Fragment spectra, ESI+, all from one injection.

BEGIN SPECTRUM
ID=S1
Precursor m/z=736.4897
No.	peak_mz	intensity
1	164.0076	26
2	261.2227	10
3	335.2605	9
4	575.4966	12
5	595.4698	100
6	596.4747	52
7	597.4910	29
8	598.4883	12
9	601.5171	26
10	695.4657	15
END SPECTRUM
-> Composition C41H71NO8P+; not identified further. Eluted at 582 s.

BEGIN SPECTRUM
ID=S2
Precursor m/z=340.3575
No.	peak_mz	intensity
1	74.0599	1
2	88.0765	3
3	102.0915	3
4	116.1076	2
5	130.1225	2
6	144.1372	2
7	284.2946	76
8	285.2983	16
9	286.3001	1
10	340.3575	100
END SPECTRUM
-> Fragment formulas: 284.2946 C18H38NO+, 88.0765 C4H10NO+. C22H46NO+; most likely C22H45NO as [M+H]+. No structure assigned. Likely class: Fatty Acyls. Estimated probability 0.95. Eluted at 592 s.
Structure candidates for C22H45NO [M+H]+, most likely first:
  N-butyloctadecanamide, CCCCCCCCCCCCCCCCCC(=O)NCCCC: 0.23
  none of these: 0.77

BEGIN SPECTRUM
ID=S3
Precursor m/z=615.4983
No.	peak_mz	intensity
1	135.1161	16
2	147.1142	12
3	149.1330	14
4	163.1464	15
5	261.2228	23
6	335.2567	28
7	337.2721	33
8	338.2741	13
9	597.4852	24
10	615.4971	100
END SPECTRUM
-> Main product ions: 337.2721 C21H37O3+, 335.2567 C21H35O3+. Tentative composition C39H67O5+. Eluted at 594 s.

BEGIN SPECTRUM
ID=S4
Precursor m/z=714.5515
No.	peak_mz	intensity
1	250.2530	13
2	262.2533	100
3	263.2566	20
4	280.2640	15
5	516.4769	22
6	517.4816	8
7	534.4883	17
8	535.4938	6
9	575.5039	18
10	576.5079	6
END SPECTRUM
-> A weak lead: HexCer 34:2;O3, C40H75NO9, [M+H]+. Estimated probability 0.53. Eluted at 595 s.

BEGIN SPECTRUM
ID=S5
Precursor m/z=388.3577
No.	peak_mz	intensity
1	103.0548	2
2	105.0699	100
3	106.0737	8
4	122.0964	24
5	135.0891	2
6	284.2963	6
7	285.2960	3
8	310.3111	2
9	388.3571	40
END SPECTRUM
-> Tentatively N-(2-phenylethyl)octadecanamide, CCCCCCCCCCCCCCCCCC(=O)NCCc1ccccc1 or a related isomer (C26H45NO, [M+H]+). The candidate was generated in silico. Likely class: Fatty Acyls. Estimated probability 0.67. Eluted at 597 s.
Structure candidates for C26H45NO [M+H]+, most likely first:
  N-(2-phenylethyl)octadecanamide, CCCCCCCCCCCCCCCCCC(=O)NCCc1ccccc1 (in silico): 0.67
  none of these: 0.33

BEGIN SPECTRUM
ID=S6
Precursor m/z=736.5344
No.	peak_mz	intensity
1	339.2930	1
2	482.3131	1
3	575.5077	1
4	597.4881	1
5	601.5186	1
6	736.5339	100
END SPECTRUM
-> A weak lead: HexCer 34:2;O3, C40H75NO9, [M+Na]+. Another ion of the same compound would help confirm this. Estimated probability 0.89. Eluted at 599 s.

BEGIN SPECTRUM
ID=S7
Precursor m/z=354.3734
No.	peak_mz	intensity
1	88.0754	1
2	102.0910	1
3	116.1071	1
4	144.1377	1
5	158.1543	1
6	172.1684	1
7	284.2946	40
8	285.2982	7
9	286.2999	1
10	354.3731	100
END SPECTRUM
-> C23H48NO+; most likely C23H47NO as [M+H]+. No structure assigned. Likely class: Fatty Acyls. Estimated probability 1.00. Eluted at 603 s.
Structure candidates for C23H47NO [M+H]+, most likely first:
  amylamine-C18:0, CCCCCCCCCCCCCCCCCC(=O)NCCCCC: 0.30
  N-(3-methylbutyl)octadecanamide, CCCCCCCCCCCCCCCCCC(=O)NCCC(C)C: 0.14
  CCCCCNC(=O)CCCCCCCCCCCCCCC(C)C (in silico): 0.05
  CCCCCCCCCCCCCCCCCC(=O)NCC(C)CC (in silico): 0.04
  none of these: 0.47

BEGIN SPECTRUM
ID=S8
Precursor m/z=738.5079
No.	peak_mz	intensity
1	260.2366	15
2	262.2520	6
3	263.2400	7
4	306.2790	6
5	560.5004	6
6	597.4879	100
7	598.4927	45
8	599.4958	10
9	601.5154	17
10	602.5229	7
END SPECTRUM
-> Probably PE 34:2, C39H74NO8P, as [M+Na]+. Another ion of the same compound would help confirm this. Estimated probability 0.87. Eluted at 605 s.

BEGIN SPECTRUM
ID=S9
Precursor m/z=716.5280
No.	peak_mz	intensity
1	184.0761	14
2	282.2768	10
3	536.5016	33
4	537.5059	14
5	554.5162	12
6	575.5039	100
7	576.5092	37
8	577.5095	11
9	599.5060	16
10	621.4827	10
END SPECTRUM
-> Fragments: 536.5016 C34H66NO3+, 184.0761 C12H10NO+. Tentative composition C43H74NO5S+. Estimated probability 0.57. Eluted at 605 s.

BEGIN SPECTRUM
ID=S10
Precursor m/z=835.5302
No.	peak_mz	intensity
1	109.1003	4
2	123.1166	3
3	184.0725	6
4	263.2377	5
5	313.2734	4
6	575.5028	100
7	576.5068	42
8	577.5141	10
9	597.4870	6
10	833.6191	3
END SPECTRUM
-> A weak lead: PI 34:2, C43H79O13P, [M+H]+. Estimated probability 0.63. Eluted at 609 s.

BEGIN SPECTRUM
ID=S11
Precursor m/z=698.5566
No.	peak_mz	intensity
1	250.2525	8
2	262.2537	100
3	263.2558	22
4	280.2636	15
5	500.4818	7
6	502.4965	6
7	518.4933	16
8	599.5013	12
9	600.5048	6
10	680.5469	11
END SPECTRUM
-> Composition C40H76NO8+; not identified further. Eluted at 610 s.

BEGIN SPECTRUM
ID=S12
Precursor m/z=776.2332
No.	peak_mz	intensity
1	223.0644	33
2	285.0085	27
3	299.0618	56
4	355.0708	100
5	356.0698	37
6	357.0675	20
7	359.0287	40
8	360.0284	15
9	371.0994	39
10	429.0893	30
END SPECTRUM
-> Reads as siloxane background ion. Estimated probability 0.95. Eluted at 630 s.

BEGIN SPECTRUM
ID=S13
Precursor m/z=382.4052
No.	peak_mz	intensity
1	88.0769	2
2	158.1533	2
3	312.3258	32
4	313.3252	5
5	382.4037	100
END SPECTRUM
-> C25H52NO+; most likely C25H51NO as [M+H]+. No structure assigned. Likely class: Fatty Acyls. Estimated probability 1.00. Eluted at 637 s.
Structure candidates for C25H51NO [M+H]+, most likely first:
  amylamine-C20:0, CCCCCCCCCCCCCCCCCCCC(=O)NCCCCC: 0.14
  CCCCCCCCCCCCCCCCCCCC(=O)NCC(C)CC (in silico): 0.06
  CCCCCCCCCCCCCCCCCCCC(=O)NCCC(C)C (in silico): 0.03
  none of these: 0.77

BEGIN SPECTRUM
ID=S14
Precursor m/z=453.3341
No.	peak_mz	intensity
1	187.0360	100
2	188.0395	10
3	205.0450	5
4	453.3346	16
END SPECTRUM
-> Tentative composition C28H46NaO3+. Estimated probability 0.58. Eluted at 640 s.
Structure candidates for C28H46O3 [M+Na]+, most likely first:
  Cc1c(O)cc2c(c1C=O)OC(C)(CCCC(C)CCCC(C)CCCC(C)C)CC2: 0.11
  Cc1cc(O)c(C=O)c2c1OC(C)(CCCC(C)CCCC(C)CCCC(C)C)CC2: 0.10
  CC(=O)c1c(O)ccc2c1OC(C)(CCCC(C)CCCC(C)CCCC(C)C)CC2: 0.06
  CC(=O)c1cc2c(cc1O)OC(C)(CCCC(C)CCCC(C)CCCC(C)C)CC2: 0.04
  none of these: 0.69

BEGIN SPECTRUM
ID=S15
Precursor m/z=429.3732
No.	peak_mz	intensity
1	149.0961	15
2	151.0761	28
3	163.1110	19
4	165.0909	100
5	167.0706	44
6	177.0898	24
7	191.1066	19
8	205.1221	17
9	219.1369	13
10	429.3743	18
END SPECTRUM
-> Composition C29H49O2+; not identified further. A better scan would help confirm this. Estimated probability 0.95. Eluted at 641 s.

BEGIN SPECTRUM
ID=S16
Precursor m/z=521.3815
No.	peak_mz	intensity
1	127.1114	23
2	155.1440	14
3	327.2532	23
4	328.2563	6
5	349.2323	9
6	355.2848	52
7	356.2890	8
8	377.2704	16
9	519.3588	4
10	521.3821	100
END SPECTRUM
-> C29H54NaO6+; most likely C29H54O6 as [M+Na]+. No structure assigned. Likely class: Glycerolipids. A better scan would help confirm this. Estimated probability 0.92. Eluted at 643 s.

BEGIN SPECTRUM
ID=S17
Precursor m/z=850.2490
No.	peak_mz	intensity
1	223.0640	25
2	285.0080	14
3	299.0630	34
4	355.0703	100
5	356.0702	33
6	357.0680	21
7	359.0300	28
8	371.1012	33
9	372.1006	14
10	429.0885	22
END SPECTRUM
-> Reads as siloxane background ion. Estimated probability 0.95. Eluted at 655 s.

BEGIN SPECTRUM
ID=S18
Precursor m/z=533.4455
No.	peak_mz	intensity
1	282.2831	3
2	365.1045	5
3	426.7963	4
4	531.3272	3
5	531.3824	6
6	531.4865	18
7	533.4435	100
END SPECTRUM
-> Composition C34H58N2NaO+; not identified further. Another ion of the same compound would help confirm this. Eluted at 670 s.

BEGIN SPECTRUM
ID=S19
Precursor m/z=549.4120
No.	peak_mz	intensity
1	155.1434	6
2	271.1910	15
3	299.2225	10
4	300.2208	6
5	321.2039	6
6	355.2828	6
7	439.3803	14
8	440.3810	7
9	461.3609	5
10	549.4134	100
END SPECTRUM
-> Tentative composition C31H58NaO6+. Eluted at 674 s.

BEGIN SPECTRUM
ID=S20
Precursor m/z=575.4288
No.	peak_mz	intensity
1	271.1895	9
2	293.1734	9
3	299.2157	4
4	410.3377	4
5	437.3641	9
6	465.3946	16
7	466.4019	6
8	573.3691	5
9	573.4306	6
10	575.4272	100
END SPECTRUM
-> C33H60NaO6+; most likely C33H60O6 as [M+Na]+. No structure assigned. Likely class: Glycerolipids. A better scan would help confirm this. Estimated probability 0.92. Eluted at 676 s.

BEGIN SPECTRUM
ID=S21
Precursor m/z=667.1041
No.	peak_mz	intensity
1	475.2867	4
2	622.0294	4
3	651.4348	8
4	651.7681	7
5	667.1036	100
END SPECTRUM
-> Reads as inorganic or metal-containing ion. A better scan would help confirm this. Estimated probability 0.78. Eluted at 696 s.

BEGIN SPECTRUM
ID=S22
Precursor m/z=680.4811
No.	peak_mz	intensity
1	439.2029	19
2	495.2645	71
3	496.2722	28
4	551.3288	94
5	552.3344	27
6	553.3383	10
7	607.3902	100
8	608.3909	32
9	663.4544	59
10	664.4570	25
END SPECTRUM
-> [M+NH4]+ of C42H63O4P, probably Tris(2,4-di-tert-butylphenyl)phosphate, CC(C)(C)c1ccc(OP(=O)(Oc2ccc(C(C)(C)C)cc2C(C)(C)C)Oc2ccc(C(C)(C)C)cc2C(C)(C)C)c(C(C)(C)C)c1. Likely class: Organic phosphoric acids and derivatives. Estimated probability 0.80. Eluted at 707 s.
Structure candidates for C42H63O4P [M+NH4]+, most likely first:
  Tris(2,4-di-tert-butylphenyl)phosphate, CC(C)(C)c1ccc(OP(=O)(Oc2ccc(C(C)(C)C)cc2C(C)(C)C)Oc2ccc(C(C)(C)C)cc2C(C)(C)C)c(C(C)(C)C)c1: 0.80
  none of these: 0.20

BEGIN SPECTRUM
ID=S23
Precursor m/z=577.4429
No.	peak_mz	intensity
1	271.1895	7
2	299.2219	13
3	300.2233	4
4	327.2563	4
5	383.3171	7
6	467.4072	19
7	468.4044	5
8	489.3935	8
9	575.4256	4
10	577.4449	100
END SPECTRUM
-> Tentative composition C33H62NaO6+. Eluted at 707 s.

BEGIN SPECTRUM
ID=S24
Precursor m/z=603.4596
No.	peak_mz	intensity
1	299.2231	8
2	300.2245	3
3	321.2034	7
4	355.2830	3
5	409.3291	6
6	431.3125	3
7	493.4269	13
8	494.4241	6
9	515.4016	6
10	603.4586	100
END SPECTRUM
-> Peaks explained: 431.3125 C25H44NaO4+, 355.2830 C21H39O4+, 321.2034 C17H30NaO4+. Composition C35H64NaO6+; not identified further. Eluted at 708 s.

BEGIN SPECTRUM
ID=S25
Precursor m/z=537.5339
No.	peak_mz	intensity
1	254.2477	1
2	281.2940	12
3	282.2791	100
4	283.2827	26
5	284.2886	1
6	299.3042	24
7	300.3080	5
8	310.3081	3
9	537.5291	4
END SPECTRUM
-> Assigned ions: 299.3042 C18H39N2O+, 282.2791 C18H36NO+, 281.2940 C18H37N2+. Tentatively N-[2-(hexadecanoylamino)ethyl]hexadecanamide, CCCCCCCCCCCCCCCC(=O)NCCNC(=O)CCCCCCCCCCCCCCC or a related isomer (C34H68N2O2, [M+H]+). Likely class: Fatty Acyls. Estimated probability 0.68. Eluted at 716 s.
Structure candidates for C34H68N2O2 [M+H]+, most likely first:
  N-[2-(hexadecanoylamino)ethyl]hexadecanamide, CCCCCCCCCCCCCCCC(=O)NCCNC(=O)CCCCCCCCCCCCCCC: 0.68
  none of these: 0.32

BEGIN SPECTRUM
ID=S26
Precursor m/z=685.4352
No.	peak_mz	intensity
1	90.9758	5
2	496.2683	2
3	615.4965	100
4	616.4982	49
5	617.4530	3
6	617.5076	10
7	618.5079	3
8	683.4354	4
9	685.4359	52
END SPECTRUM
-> Tentative composition C42H63NaO4P+. Another ion of the same compound would help confirm this. Some main peaks are unassigned, so the spectrum may be mixed. Eluted at 716 s.

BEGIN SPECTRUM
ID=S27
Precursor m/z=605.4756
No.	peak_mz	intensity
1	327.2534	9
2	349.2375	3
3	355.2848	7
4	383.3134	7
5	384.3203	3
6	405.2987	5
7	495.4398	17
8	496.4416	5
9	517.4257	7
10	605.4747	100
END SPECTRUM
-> Tentative composition C35H66NaO6+. Eluted at 747 s.

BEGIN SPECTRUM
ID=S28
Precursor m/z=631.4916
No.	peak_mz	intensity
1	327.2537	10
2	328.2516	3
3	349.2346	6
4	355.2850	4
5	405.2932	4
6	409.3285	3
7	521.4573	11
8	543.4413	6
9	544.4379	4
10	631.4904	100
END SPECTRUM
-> Tentative composition C37H68NaO6+. Eluted at 747 s.

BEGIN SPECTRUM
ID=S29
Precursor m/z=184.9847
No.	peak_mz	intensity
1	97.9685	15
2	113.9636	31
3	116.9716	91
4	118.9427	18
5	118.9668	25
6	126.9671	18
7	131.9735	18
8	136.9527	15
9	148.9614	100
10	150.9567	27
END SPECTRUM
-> Reads as inorganic or metal-containing ion. Estimated probability 0.80. Eluted at 795 s.

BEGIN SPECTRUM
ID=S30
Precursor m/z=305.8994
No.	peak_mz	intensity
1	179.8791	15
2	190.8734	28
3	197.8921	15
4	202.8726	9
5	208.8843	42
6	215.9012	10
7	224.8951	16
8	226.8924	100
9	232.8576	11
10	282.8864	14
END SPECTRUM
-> Reads as inorganic or metal-containing ion. Estimated probability 0.80. Eluted at 798 s.

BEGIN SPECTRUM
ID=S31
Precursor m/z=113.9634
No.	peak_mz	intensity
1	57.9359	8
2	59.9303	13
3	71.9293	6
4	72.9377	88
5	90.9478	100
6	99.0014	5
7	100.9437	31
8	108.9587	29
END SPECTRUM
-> Reads as inorganic or metal-containing ion. Estimated probability 0.80. Eluted at 798 s.

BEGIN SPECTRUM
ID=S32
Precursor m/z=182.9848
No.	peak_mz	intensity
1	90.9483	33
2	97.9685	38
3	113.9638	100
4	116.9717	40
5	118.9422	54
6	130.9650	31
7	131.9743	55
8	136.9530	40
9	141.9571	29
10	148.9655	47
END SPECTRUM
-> Reads as inorganic or metal-containing ion. Estimated probability 0.80. Eluted at 800 s.

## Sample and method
Source given for the study: food metagenome
MS platform: maXis
Study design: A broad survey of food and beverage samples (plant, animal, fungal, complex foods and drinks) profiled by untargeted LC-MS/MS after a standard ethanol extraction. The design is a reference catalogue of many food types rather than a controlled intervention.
Sample metadata: material: MMs_Peanut_Chocolate_Candies; extract: ethanol-water (19:1); setting: solid material, frozen; method: C18 reverse phase UHPLC, ESI positive, Bruker maXis impact HD; food category: food_source_complex
Study: GFOP - Food - Beverage - Data set 1
